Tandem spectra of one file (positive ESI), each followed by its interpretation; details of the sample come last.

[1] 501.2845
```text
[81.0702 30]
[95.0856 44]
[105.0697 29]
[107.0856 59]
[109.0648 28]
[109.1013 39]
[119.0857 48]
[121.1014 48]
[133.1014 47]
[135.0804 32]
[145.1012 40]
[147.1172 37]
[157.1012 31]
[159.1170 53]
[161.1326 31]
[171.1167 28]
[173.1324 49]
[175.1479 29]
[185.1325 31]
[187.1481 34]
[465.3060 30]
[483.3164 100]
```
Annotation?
Low-mass fragments fit 135.0804 C9H11O+, 119.0857 C9H11+, 109.1013 C8H13+, 109.0648 C7H9O+, 107.0856 C8H11+, 105.0697 C8H9+, 95.0856 C7H11+, 81.0702 C6H9+. Formula: undetermined. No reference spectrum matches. Retention 3.9 min.

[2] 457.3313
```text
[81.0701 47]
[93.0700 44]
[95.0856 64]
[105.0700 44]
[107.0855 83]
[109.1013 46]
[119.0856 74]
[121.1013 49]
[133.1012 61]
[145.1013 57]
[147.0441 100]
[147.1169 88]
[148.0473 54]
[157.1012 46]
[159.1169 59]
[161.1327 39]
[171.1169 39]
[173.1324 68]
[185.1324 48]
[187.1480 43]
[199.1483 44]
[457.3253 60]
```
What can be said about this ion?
Tentative formulas, best first: C29H45O4+ 0.89. If C29H45O4+: fragments: 199.1483 C15H19+, 185.1324 C14H17+, 147.0441 C9H7O2+, 119.0856 C9H11+, 109.1013 C8H13+, 107.0855 C8H11+, 105.0700 C8H9+, 95.0856 C7H11+, 93.0700 C7H9+, 81.0701 C6H9+. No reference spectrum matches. Retention 3.9 min.

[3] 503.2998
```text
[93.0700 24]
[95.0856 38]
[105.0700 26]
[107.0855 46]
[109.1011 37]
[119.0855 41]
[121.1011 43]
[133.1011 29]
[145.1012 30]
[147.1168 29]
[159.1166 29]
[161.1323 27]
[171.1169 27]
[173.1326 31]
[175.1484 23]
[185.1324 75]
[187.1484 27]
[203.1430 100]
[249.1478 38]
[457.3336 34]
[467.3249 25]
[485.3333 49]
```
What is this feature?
Composition C29H43O7+; not identified further. A better scan would help confirm this. Retention 4.0 min.
Annotated peaks: m/z 93.0700 C7H9+; m/z 95.0856 C7H11+; m/z 105.0700 C8H9+; m/z 107.0855 C8H11+; m/z 109.1011 C8H13+; m/z 119.0855 C9H11+; m/z 185.1324 C14H17+; m/z 203.1430 C14H19O+; m/z 249.1478 C15H21O3+

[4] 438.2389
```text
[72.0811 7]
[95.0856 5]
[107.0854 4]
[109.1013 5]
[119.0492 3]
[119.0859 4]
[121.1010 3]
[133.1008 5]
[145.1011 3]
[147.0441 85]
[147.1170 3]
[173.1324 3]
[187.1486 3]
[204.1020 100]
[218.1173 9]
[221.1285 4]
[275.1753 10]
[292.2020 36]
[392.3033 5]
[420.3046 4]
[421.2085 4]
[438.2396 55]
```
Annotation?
Tentatively Dicoumaroyl Spermidine, O=C(C=Cc1ccc(O)cc1)NCCCCNCCCNC(=O)C=Cc1ccc(O)cc1 (C25H31N3O4, [M+H]+). Retention 4.1 min.
Annotated peaks: m/z 72.0811 C4H10N+; m/z 95.0856 C7H11+; m/z 107.0854 C8H11+; m/z 109.1013 C8H13+; m/z 119.0859 C9H11+; m/z 147.0441 C9H7O2+; m/z 204.1020 C12H14NO2+; m/z 218.1173 C13H16NO2+; m/z 221.1285 C12H17N2O2+; m/z 275.1753 C16H23N2O2+; m/z 292.2020 C16H26N3O2+; m/z 438.2396 C25H32N3O4+ (precursor)
Ranked candidates for C25H31N3O4 [M+H]+: Dicoumaroyl Spermidine, O=C(C=Cc1ccc(O)cc1)NCCCCNCCCNC(=O)C=Cc1ccc(O)cc1 50%; O=C1CC(c2ccc(O)cc2)NCCCN(C(=O)C=Cc2ccc(O)cc2)CCCCN1 9%; O=C1CC(c2ccc(O)cc2)NCCCCN(C(=O)C=Cc2ccc(O)cc2)CCCN1 (in silico) 3%; other 38%

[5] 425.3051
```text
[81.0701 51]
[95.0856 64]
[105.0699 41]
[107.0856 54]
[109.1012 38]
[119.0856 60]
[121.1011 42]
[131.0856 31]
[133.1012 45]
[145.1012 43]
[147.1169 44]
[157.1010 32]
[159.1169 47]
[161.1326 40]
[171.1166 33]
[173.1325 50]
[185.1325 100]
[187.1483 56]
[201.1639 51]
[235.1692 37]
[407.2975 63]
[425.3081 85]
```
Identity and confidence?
Low-mass fragments fit 119.0856 C9H11+, 109.1012 C8H13+, 107.0856 C8H11+, 105.0699 C8H9+, 95.0856 C7H11+, 81.0701 C6H9+. Formula: undetermined. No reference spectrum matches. Retention 4.2 min.

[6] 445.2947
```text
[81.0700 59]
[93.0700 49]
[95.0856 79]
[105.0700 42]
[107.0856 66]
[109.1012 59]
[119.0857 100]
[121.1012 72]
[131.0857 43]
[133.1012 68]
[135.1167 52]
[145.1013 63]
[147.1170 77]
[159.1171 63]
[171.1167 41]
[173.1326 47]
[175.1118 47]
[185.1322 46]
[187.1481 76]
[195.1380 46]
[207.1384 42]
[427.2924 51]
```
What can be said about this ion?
C27H41O5+; most likely C27H40O5 as [M+H]+. No structure assigned. Retention 4.2 min.
Annotated peaks: m/z 81.0700 C6H9+; m/z 93.0700 C7H9+; m/z 95.0856 C7H11+; m/z 105.0700 C8H9+; m/z 107.0856 C8H11+; m/z 109.1012 C8H13+; m/z 119.0857 C9H11+; m/z 175.1118 C12H15O+; m/z 185.1322 C14H17+; m/z 195.1380 C12H19O2+; m/z 207.1384 C13H19O2+

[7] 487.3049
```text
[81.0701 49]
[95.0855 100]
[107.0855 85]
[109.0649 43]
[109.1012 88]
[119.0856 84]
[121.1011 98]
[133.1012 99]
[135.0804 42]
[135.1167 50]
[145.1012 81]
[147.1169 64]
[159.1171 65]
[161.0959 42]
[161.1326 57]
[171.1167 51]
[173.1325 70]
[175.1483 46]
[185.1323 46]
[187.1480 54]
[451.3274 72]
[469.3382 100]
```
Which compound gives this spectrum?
Ion formula probably C29H43O6+. Retention 4.2 min.
Annotated peaks: m/z 81.0701 C6H9+; m/z 95.0855 C7H11+; m/z 107.0855 C8H11+; m/z 109.0649 C7H9O+; m/z 109.1012 C8H13+; m/z 119.0856 C9H11+; m/z 135.0804 C9H11O+; m/z 161.0959 C11H13O+; m/z 185.1323 C14H17+

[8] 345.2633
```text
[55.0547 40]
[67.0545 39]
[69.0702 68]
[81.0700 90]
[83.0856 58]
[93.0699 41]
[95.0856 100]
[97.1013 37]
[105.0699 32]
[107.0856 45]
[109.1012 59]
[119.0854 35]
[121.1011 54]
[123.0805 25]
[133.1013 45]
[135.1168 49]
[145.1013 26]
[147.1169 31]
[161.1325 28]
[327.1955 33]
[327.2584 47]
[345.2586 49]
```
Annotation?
Tentatively the lipid MG 16:1;O (C19H36O5, [M+H]+). Retention 4.3 min.
Annotated peaks: m/z 55.0547 C4H7+; m/z 67.0545 C5H7+; m/z 69.0702 C5H9+; m/z 81.0700 C6H9+; m/z 83.0856 C6H11+; m/z 93.0699 C7H9+; m/z 95.0856 C7H11+; m/z 97.1013 C7H13+; m/z 105.0699 C8H9+; m/z 107.0856 C8H11+; m/z 109.1012 C8H13+; m/z 119.0854 C9H11+; m/z 123.0805 C8H11O+

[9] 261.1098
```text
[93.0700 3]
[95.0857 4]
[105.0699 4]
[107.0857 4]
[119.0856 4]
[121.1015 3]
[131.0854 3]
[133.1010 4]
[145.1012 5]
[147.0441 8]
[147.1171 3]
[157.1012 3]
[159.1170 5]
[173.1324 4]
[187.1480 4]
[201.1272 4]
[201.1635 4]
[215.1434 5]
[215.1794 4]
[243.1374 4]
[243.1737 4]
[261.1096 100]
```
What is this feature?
C13H18NaO4+; most likely C13H18O4 as [M+Na]+. No structure assigned. Retention 4.3 min.
Annotated peaks: m/z 93.0700 C7H9+; m/z 95.0857 C7H11+; m/z 105.0699 C8H9+; m/z 107.0857 C8H11+; m/z 119.0856 C9H11+; m/z 147.0441 C9H7O2+; m/z 261.1096 C13H18NaO4+ (precursor)

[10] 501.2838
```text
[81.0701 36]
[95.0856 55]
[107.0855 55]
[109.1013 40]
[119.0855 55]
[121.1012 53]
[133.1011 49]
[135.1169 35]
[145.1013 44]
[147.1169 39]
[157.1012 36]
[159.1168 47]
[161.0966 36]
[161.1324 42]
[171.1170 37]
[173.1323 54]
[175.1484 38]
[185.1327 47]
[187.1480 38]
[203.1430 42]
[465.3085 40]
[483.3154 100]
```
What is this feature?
Losses from the precursor: HCl to 465.3085. Low-mass fragments fit 119.0855 C9H11+, 109.1013 C8H13+, 107.0855 C8H11+, 95.0856 C7H11+, 81.0701 C6H9+. Formula: undetermined. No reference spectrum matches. Retention 4.3 min.

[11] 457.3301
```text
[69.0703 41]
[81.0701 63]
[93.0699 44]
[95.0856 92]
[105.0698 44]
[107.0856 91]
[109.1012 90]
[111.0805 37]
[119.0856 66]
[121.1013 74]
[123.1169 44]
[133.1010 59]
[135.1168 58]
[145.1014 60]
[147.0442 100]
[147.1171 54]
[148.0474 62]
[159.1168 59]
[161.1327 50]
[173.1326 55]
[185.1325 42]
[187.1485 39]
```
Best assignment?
Ion formula probably C29H45O4+. A better scan would help confirm this. Retention 4.3 min.
Annotated peaks: m/z 69.0703 C5H9+; m/z 81.0701 C6H9+; m/z 93.0699 C7H9+; m/z 95.0856 C7H11+; m/z 105.0698 C8H9+; m/z 107.0856 C8H11+; m/z 109.1012 C8H13+; m/z 111.0805 C7H11O+; m/z 119.0856 C9H11+; m/z 147.0442 C9H7O2+; m/z 185.1325 C14H17+

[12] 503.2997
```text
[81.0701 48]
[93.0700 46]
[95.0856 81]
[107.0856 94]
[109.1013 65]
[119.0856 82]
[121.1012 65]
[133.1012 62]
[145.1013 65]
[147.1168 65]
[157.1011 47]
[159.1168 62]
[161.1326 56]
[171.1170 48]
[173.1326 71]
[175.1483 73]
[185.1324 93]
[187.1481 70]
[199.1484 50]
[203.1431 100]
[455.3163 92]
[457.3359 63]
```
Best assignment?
Ion formula probably C29H43O7+. Another ion of the same compound would help confirm this. Retention 4.4 min.
Annotated peaks: m/z 81.0701 C6H9+; m/z 93.0700 C7H9+; m/z 95.0856 C7H11+; m/z 107.0856 C8H11+; m/z 109.1013 C8H13+; m/z 119.0856 C9H11+; m/z 185.1324 C14H17+; m/z 199.1484 C15H19+; m/z 203.1431 C14H19O+

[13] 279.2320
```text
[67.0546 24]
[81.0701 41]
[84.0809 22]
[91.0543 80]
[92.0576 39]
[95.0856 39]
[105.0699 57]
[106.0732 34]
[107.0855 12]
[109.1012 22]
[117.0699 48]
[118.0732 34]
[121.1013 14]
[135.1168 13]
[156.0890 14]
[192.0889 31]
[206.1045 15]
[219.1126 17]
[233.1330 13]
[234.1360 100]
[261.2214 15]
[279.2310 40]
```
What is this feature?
Losses from the precursor: H2O to 261.2214. Low-mass fragments fit 109.1012 C8H13+, 107.0855 C8H11+, 105.0699 C8H9+, 95.0856 C7H11+, 91.0543 C7H7+, 81.0701 C6H9+, 67.0546 C5H7+. Commonly read as 91.0543 (benzyl or tropylium), though other structures fit. Formula: undetermined. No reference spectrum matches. Retention 4.4 min.

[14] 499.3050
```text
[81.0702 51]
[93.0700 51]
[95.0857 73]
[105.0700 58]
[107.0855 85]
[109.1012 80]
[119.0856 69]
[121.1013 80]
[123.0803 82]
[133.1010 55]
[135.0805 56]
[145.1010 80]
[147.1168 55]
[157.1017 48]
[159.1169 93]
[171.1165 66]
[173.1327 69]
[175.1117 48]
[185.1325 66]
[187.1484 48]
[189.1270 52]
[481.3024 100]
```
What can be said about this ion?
Composition C30H43O6+; not identified further. Retention 4.4 min.
Annotated peaks: m/z 81.0702 C6H9+; m/z 93.0700 C7H9+; m/z 95.0857 C7H11+; m/z 105.0700 C8H9+; m/z 107.0855 C8H11+; m/z 109.1012 C8H13+; m/z 119.0856 C9H11+; m/z 123.0803 C8H11O+; m/z 135.0805 C9H11O+; m/z 175.1117 C12H15O+; m/z 185.1325 C14H17+; m/z 189.1270 C13H17O+

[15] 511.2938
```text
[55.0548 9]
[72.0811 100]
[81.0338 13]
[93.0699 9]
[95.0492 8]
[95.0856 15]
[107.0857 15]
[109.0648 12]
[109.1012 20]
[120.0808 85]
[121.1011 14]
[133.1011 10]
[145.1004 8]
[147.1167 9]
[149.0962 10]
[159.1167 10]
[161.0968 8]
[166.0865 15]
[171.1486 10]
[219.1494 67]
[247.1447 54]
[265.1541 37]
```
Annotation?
Tentatively Bilaid A, CC(C)C(NC(=O)C(N)Cc1ccccc1)C(=O)NC(C(=O)NC(Cc1ccccc1)C(=O)O)C(C)C or a related isomer (C28H38N4O5, [M+H]+). Retention 4.4 min.
Annotated peaks: m/z 55.0548 C4H7+; m/z 72.0811 C4H10N+; m/z 81.0338 C5H5O+; m/z 93.0699 C7H9+; m/z 95.0492 C6H7O+; m/z 95.0856 C7H11+; m/z 107.0857 C8H11+; m/z 109.0648 C7H9O+; m/z 109.1012 C8H13+; m/z 120.0808 C8H10N+; m/z 149.0962 C10H13O+; m/z 161.0968 C11H13O+; m/z 166.0865 C9H12NO2+; m/z 171.1486 C9H19N2O+; m/z 219.1494 C13H19N2O+; m/z 247.1447 C14H19N2O2+; m/z 265.1541 C14H21N2O3+
Ranked candidates for C28H38N4O5 [M+H]+: Bilaid A, CC(C)C(NC(=O)C(N)Cc1ccccc1)C(=O)NC(C(=O)NC(Cc1ccccc1)C(=O)O)C(C)C 67%; other 33%

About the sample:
Source given for the study: environmental samples
Acquired on: Q Exactive
Method: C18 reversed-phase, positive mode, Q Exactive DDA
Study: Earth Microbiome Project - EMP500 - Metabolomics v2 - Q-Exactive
